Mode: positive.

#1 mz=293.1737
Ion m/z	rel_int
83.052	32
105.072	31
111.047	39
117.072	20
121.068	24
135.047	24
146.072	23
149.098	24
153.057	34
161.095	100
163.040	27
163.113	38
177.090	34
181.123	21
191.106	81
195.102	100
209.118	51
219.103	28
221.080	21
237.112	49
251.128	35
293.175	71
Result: Mass differences fit C3H6 to 251.128, C4H8 to 237.112. Ion C17H25O4+, likely [M+H]+ of C17H24O4; structure open. This scan alone may not settle the call. Estimated probability 0.79. RT 7.1 min.

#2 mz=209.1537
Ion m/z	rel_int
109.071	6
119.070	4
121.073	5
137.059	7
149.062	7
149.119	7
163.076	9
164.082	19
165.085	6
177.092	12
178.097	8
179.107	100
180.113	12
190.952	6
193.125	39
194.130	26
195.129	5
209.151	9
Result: Best ion formula, uncertain: C13H21O2+. This scan alone may not settle the call. Estimated probability 0.78. RT 5.6 min.

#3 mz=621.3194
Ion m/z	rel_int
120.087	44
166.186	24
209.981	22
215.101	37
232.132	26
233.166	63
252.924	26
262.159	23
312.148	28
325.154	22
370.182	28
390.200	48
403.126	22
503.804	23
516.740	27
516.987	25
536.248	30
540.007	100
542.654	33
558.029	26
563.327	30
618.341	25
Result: Best ion formula, uncertain: C29H45N6O9+. This scan alone may not settle the call. Estimated probability 0.74. RT 3.5 min.
Ranked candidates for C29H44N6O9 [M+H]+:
  12% CC(C)CC(NC(=O)C(NC(=O)C(N)CCC(=O)O)C(C)C)C(=O)NC(Cc1ccccc1)C(=O)NC(CC(N)=O)C(=O)O
  4% CC(C)CC(NC(=O)C(N)Cc1ccccc1)C(=O)NC(CC(=O)O)C(=O)NC(CCC(N)=O)C(=O)NC(C(=O)O)C(C)C
  84% something else

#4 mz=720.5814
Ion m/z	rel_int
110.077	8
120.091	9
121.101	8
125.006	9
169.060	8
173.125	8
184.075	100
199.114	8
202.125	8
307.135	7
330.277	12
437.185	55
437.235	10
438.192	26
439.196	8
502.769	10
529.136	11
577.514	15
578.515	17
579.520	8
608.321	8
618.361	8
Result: A weak lead: PC O-32:0, C40H82NO7P, [M+H]+. This scan alone may not settle the call. Estimated probability 0.65. RT 6.0 min.

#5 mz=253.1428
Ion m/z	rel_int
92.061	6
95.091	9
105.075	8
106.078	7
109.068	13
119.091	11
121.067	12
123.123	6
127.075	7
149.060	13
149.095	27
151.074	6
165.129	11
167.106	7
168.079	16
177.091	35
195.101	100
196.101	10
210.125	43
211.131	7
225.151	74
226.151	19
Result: Best ion formula, uncertain: C14H21O4+. This scan alone may not settle the call. Estimated probability 0.81. RT 5.9 min.

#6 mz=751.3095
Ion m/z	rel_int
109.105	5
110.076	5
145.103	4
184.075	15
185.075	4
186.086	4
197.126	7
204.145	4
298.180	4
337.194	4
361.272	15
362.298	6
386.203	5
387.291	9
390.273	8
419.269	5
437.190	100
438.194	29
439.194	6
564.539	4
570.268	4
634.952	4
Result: No formula scored well. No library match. RT 6.0 min.

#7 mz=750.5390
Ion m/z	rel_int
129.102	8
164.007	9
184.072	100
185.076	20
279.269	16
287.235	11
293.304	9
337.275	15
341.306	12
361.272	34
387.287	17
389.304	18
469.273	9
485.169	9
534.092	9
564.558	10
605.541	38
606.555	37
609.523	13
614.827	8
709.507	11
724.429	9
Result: Mass differences fit C2H8NO4P to 609.523. Best ion formula, uncertain: C43H77NO7P+. Estimated probability 0.60. RT 6.5 min.

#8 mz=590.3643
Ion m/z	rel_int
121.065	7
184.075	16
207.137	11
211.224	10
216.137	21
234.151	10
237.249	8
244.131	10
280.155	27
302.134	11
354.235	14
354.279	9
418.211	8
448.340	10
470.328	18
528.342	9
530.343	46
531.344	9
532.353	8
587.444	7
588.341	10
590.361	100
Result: Mass differences fit C2H4O2 to 530.343. No formula scored well. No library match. RT 8.8 min.

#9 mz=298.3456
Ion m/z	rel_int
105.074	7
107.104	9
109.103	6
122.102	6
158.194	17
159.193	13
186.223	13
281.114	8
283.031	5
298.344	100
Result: Ion formula C20H44N+; adduct and structure open. This scan alone may not settle the call. RT 7.5 min.

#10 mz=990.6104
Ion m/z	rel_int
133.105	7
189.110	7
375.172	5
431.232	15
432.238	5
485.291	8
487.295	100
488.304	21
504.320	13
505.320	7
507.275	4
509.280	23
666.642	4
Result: Ion C58H90NO8P2+, likely [2M+NH4]+ of C29H43O4P; structure open. Another ion of the same compound would help confirm this. Estimated probability 0.74. RT 8.0 min.

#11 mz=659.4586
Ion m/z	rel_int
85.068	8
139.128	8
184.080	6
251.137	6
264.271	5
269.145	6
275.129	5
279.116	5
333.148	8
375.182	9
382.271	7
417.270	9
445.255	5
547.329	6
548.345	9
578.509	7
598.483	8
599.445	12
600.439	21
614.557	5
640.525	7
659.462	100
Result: Best ion formula, uncertain: C36H64N2NaO7+. The call may need more than this one scan. Estimated probability 0.62. RT 9.7 min.

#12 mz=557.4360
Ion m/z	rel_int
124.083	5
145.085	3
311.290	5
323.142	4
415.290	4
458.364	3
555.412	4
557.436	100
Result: Best ion formula, uncertain: C30H62NaO7+. Another ion of the same compound would help confirm this. RT 10.0 min.

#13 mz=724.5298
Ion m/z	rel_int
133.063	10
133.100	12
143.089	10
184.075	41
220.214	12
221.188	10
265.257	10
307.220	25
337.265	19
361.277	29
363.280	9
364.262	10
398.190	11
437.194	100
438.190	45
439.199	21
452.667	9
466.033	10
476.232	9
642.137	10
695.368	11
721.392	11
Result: Best ion formula, uncertain: C41H75NO7P+. This scan alone may not settle the call. Much of the strong signal is not assigned to this ion. RT 6.0 min.

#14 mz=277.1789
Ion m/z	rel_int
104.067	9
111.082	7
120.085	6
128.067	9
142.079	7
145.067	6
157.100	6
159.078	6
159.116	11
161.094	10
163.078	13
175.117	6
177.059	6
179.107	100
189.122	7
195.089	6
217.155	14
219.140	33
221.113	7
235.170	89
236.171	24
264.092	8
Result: Assigned ions: 235.170 C15H23O2+, 179.107 C11H15O2+, 161.094 C11H13O+, 159.116 C12H15+, 157.100 C12H13+. Ion C17H25O3+, likely [M+H]+ of C17H24O3; structure open. Estimated probability 0.84. RT 7.1 min.

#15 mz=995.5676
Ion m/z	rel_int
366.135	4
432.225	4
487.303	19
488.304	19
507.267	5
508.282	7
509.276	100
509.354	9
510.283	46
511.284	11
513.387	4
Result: Tentatively CC(C)(C)c1cc2c(c(C(C)(C)C)c1)OP(=O)(O)Oc1c(cc(C(C)(C)C)cc1C(C)(C)C)C2 (C29H43O4P, [2M+Na]+). Another ion of the same compound would help confirm this. Estimated probability 0.55. RT 8.0 min.

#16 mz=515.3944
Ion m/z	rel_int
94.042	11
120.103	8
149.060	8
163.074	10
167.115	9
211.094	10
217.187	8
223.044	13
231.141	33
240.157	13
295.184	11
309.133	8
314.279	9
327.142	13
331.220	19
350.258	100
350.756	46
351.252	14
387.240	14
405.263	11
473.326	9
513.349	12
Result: Small ions: 120.103 C5H14NO2+. No formula scored well. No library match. RT 8.4 min.

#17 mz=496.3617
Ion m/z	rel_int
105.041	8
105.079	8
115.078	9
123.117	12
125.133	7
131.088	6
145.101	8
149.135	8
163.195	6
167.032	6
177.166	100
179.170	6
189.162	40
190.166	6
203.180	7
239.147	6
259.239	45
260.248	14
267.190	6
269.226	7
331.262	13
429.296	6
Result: Ion formula C28H50NO6+; adduct and structure open. This scan alone may not settle the call. Much of the strong signal is not assigned to this ion. RT 9.3 min.

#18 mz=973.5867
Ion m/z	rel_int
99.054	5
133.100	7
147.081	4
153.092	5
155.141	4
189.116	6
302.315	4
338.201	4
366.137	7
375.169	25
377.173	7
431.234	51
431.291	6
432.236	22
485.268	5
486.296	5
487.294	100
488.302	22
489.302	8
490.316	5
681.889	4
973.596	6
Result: Best ion formula, uncertain: C58H87O8P2+. Another ion of the same compound would help confirm this. Estimated probability 0.66. RT 8.0 min.

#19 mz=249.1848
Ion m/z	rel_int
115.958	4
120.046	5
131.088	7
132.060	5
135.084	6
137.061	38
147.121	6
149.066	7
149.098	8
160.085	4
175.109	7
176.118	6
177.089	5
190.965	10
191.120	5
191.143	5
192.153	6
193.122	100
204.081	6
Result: Mass differences fit C4H8 to 193.122. Ion C16H25O2+, likely [M+H]+ of C16H24O2; structure open. This scan alone may not settle the call. Estimated probability 0.82. RT 6.9 min.

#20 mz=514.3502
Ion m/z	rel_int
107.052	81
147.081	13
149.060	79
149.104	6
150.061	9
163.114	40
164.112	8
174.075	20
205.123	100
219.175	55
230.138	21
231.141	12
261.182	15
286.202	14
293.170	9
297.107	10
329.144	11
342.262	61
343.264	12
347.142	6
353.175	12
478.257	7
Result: Ion formula C31H48NO5+; adduct and structure open. This scan alone may not settle the call. Estimated probability 0.93. RT 8.9 min.

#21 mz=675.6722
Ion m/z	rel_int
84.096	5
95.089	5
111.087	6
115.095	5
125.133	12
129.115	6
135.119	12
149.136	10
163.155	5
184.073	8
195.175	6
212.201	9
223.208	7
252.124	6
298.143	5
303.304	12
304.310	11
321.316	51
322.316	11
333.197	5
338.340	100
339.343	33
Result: Best ion formula, uncertain: C44H87N2O2+. This scan alone may not settle the call. Estimated probability 0.76. RT 9.8 min.

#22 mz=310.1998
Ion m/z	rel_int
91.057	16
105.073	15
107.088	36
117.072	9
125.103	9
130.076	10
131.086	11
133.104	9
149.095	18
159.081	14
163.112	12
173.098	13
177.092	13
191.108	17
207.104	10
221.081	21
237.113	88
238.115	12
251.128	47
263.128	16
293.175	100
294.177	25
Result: Mass differences fit NH3 to 293.175, C3H9N to 251.128. Peaks explained: 293.175 C17H25O4+, 237.113 C13H17O4+. Best ion formula, uncertain: C17H28NO4+. Estimated probability 0.60. RT 7.1 min.

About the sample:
Organism or sample type: Homo sapiens
MS platform: maXis
Preparation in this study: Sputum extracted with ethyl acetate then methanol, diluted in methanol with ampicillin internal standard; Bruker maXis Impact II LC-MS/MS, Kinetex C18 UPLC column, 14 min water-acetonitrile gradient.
Material: sputum
Clinical group: cystic fibrosis
Method: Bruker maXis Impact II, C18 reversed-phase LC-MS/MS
Extract: ethyl acetate and methanol
Dataset: Longitudinal CF Sputum Samples
Keywords: Cystic Fibrosis
